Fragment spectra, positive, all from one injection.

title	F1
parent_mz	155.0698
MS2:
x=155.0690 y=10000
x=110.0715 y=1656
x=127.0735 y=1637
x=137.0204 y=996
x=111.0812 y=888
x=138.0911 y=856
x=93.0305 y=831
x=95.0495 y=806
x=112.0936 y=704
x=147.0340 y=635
Ion formula C8H11O3+; adduct and structure open. Retention time: 0.9 min.

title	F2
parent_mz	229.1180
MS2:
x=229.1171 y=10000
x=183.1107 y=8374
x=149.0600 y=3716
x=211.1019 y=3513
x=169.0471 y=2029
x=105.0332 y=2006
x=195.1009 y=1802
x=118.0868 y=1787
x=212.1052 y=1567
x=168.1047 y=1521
C10H17N2O4+; most likely C10H16N2O4 as [M+H]+. No structure assigned. Retention time: 0.9 min.

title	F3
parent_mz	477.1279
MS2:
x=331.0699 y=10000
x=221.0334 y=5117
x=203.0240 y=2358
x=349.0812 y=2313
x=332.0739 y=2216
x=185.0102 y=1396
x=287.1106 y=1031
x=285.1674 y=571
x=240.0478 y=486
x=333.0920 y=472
Likely metal adduct ion. (p = 0.73). Retention time: 0.9 min.

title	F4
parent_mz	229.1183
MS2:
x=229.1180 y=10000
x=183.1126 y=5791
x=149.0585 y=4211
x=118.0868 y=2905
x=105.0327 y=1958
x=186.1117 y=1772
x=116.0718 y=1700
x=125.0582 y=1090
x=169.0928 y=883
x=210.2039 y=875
C10H17N2O4+; most likely C10H16N2O4 as [M+H]+. No structure assigned. (p = 0.81). Retention time: 1.0 min.
Fragment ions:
- 229.1180 C10H17N2O4+ (precursor)
- 186.1117 C9H16NO3+
- 183.1126 C9H15N2O2+
- 149.0585 C9H9O2+
- 118.0868 C5H12NO2+
- 105.0327 C7H5O+
Possible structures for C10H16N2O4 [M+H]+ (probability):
- 0.16 Pyroglutamylvaline, CC(C)C(NC(=O)C1CCC(=O)N1)C(=O)O
- 0.84 none of these

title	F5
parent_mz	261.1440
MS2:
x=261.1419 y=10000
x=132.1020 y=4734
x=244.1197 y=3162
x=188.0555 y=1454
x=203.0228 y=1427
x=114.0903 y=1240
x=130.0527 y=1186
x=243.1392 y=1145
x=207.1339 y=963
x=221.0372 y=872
C11H21N2O5+; most likely C11H20N2O5 as [M+H]+. No structure assigned. Retention time: 1.0 min.

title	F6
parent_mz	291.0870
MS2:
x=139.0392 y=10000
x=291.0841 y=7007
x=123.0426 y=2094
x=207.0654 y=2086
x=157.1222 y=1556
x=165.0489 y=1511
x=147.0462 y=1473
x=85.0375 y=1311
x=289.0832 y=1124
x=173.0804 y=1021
C15H15O6+; most likely C15H14O6 as [M+H]+. No structure assigned. (p = 0.73). Retention time: 1.0 min.
Fragment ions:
- 291.0841 C15H15O6+ (precursor)
- 207.0654 C11H11O4+
- 139.0392 C7H7O3+
Possible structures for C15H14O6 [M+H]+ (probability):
- 0.35 epicatechin, Oc1cc(O)c2c(c1)OC(c1ccc(O)c(O)c1)C(O)C2
- 0.04 3`,4,4`,5,7-Pentahydroxyflavan, Oc1cc(O)c2c(c1)OC(c1ccc(O)c(O)c1)CC2O
- 0.61 none of these

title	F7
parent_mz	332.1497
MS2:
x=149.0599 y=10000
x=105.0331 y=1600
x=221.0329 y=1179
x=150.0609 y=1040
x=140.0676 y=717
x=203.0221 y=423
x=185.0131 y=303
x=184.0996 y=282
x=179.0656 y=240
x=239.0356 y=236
[M+NH4]+ of C18H18O5, probably Diethylene glycol dibenzoate, O=C(OCCOCCOC(=O)c1ccccc1)c1ccccc1. A better scan would help confirm this. (p = 0.71). Retention time: 1.0 min.
Fragment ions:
- 221.0329 C10H7NO5+•
- 149.0599 C9H9O2+ (piece *CCOC(=O)c1ccccc1)
- 105.0331 C7H5O+ benzoyl
Possible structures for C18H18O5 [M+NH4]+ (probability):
- 0.71 Diethylene glycol dibenzoate, O=C(OCCOCCOC(=O)c1ccccc1)c1ccccc1
- 0.29 none of these

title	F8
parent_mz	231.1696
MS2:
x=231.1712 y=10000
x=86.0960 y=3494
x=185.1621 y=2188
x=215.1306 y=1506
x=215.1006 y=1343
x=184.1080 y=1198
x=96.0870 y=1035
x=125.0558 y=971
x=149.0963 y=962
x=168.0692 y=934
Ion formula probably C11H23N2O3+. Retention time: 1.1 min.

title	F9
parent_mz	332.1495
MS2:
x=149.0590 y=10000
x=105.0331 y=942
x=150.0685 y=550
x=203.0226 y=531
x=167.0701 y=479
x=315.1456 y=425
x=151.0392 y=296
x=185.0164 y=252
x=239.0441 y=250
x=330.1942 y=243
[M+NH4]+ of C18H18O5, probably Diethylene glycol dibenzoate, O=C(OCCOCCOC(=O)c1ccccc1)c1ccccc1. (p = 0.71). Retention time: 1.1 min.
Fragment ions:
- 167.0701 C9H11O3+ (piece *OCCOC(=O)c1ccccc1)
- 149.0590 C9H9O2+ (piece *CCOC(=O)c1ccccc1)
- 105.0331 C7H5O+ benzoyl
Possible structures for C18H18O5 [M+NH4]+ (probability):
- 0.71 Diethylene glycol dibenzoate, O=C(OCCOCCOC(=O)c1ccccc1)c1ccccc1
- 0.29 none of these

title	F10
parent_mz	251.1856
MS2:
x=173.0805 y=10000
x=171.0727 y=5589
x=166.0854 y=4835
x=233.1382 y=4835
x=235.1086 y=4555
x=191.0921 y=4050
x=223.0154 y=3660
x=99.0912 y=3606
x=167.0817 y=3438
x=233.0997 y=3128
Low-mass fragments fit 99.0912 C5H11N2+. Retention time: 1.1 min.

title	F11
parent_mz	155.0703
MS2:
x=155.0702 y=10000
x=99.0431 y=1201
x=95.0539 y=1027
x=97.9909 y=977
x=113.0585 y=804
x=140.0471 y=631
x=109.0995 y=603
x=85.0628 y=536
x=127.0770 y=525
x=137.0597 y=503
Ion formula probably C8H11O3+. Retention time: 1.1 min.

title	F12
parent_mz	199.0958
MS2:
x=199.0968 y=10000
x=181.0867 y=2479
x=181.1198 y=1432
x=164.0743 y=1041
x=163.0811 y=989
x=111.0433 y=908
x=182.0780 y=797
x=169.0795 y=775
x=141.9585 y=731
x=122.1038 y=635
Ion formula probably C10H15O4+. Retention time: 1.1 min.

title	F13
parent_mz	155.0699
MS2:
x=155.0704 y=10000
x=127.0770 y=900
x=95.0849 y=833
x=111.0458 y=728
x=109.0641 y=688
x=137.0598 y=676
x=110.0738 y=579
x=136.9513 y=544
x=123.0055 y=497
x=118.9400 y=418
C8H11O3+; most likely C8H10O3 as [M+H]+. No structure assigned. Retention time: 1.1 min.

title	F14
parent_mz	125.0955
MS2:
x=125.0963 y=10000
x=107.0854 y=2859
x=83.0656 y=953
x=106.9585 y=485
C8H13O+; most likely C8H12O as [M+H]+. No structure assigned. (p = 0.89). Retention time: 1.2 min.
Fragment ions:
- 125.0963 C8H13O+ (precursor)
- 107.0854 C8H11+

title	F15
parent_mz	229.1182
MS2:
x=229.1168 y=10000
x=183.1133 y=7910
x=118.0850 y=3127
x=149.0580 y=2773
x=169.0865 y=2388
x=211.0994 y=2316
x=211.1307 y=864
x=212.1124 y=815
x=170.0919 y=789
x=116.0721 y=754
C10H17N2O4+; most likely C10H16N2O4 as [M+H]+. No structure assigned. (p = 0.81). Retention time: 1.2 min.
Fragment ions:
- 229.1168 C10H17N2O4+ (precursor)
- 183.1133 C9H15N2O2+
- 169.0865 C9H13O3+
- 118.0850 C5H12NO2+
Possible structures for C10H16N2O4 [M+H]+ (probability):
- 0.19 Pyroglutamylvaline, CC(C)C(NC(=O)C1CCC(=O)N1)C(=O)O
- 0.03 2-[(5-oxopyrrolidine-2-carbonyl)amino]pentanoic acid, CCCC(NC(=O)C1CCC(=O)N1)C(=O)O
- 0.78 none of these

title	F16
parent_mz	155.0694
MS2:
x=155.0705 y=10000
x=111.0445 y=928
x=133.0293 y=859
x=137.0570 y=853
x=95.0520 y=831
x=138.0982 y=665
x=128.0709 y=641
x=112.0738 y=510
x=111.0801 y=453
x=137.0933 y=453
Ion formula probably C8H11O3+. Retention time: 1.2 min.

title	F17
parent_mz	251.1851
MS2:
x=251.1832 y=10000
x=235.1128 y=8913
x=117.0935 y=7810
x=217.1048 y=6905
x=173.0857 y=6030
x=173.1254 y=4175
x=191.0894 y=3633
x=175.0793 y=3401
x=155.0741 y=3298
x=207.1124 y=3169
Ion formula probably C12H27O5+. A better scan would help confirm this. Much of the strong signal is not assigned to this ion. Retention time: 1.2 min.

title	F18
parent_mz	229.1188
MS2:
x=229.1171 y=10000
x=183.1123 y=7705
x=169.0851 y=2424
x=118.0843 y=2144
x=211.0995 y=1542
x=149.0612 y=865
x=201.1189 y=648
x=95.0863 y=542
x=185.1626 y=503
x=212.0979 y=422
Ion formula probably C10H17N2O4+. (p = 0.57). Retention time: 1.2 min.
Fragment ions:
- 229.1171 C10H17N2O4+ (precursor)
- 183.1123 C9H15N2O2+
- 169.0851 C9H13O3+
- 95.0863 C7H11+
Possible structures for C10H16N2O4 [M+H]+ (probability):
- 0.22 Pyroglutamylvaline, CC(C)C(NC(=O)C1CCC(=O)N1)C(=O)O
- 0.78 none of these

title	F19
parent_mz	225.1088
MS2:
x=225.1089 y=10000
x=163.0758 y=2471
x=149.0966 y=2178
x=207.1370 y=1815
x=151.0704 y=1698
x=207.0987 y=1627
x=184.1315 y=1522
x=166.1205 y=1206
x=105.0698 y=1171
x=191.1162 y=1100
Precursor loses H2O to 207.0987. Retention time: 1.3 min.

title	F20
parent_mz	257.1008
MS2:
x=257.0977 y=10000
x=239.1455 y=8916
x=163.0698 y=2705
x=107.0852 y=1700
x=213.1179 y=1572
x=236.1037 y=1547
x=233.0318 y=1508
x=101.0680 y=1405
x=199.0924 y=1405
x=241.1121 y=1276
Low-mass fragments fit 107.0852 C8H11+. Retention time: 1.3 min.

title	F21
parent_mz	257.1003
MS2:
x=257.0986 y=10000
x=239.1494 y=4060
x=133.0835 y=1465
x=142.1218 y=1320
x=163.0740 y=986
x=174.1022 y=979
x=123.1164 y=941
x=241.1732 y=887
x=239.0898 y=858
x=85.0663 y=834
Precursor loses H2O to 239.0898. Low-mass fragments fit 123.1164 C9H15+. Retention time: 1.3 min.

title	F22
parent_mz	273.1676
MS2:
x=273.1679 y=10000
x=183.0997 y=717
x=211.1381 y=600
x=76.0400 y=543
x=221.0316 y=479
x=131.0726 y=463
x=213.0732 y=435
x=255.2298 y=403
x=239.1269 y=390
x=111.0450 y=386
Ion formula probably C12H26NaO5+. This ion alone may not settle the call. Retention time: 1.3 min.

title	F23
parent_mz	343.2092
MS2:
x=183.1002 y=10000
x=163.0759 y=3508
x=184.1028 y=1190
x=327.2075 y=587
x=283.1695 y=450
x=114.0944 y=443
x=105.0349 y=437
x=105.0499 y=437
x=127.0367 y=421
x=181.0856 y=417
Ion formula probably C16H32NaO6+. A better scan would help confirm this. (p = 0.90). Retention time: 1.3 min.
Fragment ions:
- 181.0856 C10H13O3+
- 163.0759 C10H11O2+
- 127.0367 C4H8NaO3+

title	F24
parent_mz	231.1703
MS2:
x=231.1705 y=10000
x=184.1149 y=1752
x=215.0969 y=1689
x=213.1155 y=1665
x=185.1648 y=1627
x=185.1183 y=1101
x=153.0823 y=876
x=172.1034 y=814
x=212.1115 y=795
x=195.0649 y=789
Ion formula probably C11H23N2O3+. This spectrum alone may not be enough to confirm it. Retention time: 1.4 min.

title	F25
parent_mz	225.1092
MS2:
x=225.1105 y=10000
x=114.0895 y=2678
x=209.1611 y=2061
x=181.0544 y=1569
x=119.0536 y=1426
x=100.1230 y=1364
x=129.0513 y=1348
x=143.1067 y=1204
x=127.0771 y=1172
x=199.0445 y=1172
Ion formula probably C10H18NaO4+. This spectrum alone may not be enough to confirm it. Retention time: 1.4 min.

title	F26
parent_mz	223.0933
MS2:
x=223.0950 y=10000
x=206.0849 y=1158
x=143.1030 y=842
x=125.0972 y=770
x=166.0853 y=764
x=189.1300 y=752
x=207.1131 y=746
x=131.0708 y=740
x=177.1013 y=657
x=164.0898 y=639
Ion formula probably C10H16NaO4+. A better scan would help confirm this. Retention time: 1.4 min.

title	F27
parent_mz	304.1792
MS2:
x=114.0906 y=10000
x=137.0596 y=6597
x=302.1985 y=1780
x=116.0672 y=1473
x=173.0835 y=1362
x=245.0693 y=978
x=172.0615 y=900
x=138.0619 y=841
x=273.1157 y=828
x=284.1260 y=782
No confident match or formula. Retention time: 1.4 min.

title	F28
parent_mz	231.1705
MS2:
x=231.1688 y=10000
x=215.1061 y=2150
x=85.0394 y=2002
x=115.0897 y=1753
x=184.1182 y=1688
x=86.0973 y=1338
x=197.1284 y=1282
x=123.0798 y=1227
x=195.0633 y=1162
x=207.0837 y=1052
Ion formula probably C11H23N2O3+. This spectrum alone may not be enough to confirm it. Retention time: 1.4 min.

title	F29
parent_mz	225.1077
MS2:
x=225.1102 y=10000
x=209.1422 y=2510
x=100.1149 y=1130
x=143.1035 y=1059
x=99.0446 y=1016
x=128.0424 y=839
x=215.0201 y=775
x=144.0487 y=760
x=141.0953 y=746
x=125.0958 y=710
Unassigned. Retention time: 1.4 min.

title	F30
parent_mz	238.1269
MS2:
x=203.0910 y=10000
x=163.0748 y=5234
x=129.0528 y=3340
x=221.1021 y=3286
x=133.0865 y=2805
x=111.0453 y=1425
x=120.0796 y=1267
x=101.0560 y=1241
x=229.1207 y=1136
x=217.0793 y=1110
Ion formula probably C9H20NO6+. A better scan would help confirm this. (p = 0.80). Retention time: 1.4 min.
Fragment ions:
- 221.1021 C9H17O6+
- 203.0910 C9H15O5+
- 133.0865 C6H13O3+
- 120.0796 C8H10N+

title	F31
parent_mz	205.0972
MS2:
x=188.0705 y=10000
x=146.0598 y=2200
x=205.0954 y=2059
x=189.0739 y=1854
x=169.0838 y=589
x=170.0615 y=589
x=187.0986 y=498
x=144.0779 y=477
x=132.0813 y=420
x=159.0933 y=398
[M+H]+ of C11H12N2O2, probably Tryptophan, NC(Cc1c[nH]c2ccccc12)C(=O)O. A better scan would help confirm this. (p = 0.72). Retention time: 1.5 min.
Fragment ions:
- 205.0954 C11H13N2O2+ (precursor)
- 188.0705 C11H10NO2+
- 146.0598 C9H8NO+
- 132.0813 C9H10N+ (piece *Cc1c[nH]c2ccccc12)
Possible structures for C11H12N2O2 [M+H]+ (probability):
- 0.72 Tryptophan, NC(Cc1c[nH]c2ccccc12)C(=O)O
- 0.28 none of these

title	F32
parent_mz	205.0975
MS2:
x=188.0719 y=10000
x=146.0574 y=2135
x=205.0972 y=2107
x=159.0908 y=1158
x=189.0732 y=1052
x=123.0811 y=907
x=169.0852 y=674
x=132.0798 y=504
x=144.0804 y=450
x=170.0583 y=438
[M+H]+ of C11H12N2O2, probably Tryptophan, NC(Cc1c[nH]c2ccccc12)C(=O)O. Likely class: Indoles and derivatives. A better scan would help confirm this. (p = 0.79). Retention time: 1.5 min.
Fragment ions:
- 205.0972 C11H13N2O2+ (precursor)
- 188.0719 C11H10NO2+
- 159.0908 C10H11N2+ tryptophan immonium
- 144.0804 C10H10N+
- 132.0798 C9H10N+ (piece *Cc1c[nH]c2ccccc12)
- 123.0811 C8H11O+
Possible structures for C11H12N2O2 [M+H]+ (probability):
- 0.79 Tryptophan, NC(Cc1c[nH]c2ccccc12)C(=O)O
- 0.21 none of these

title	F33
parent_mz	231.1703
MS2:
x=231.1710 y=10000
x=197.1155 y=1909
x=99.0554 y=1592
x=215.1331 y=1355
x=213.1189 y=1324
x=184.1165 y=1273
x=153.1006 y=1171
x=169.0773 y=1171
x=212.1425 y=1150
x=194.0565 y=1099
Ion formula probably C11H23N2O3+. A better scan would help confirm this. Retention time: 1.5 min.

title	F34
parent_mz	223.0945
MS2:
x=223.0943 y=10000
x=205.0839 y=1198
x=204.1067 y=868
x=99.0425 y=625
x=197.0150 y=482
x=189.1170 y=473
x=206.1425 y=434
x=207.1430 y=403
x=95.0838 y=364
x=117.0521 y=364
Ion formula probably C12H15O4+. A better scan would help confirm this. Retention time: 1.5 min.

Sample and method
Source given for the study: Homo sapiens
Mass spectrometer: maXis
Preparation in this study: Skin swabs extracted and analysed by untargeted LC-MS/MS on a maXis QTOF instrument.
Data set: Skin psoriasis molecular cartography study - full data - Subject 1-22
Tags: Skin, Psoriasis
MassIVE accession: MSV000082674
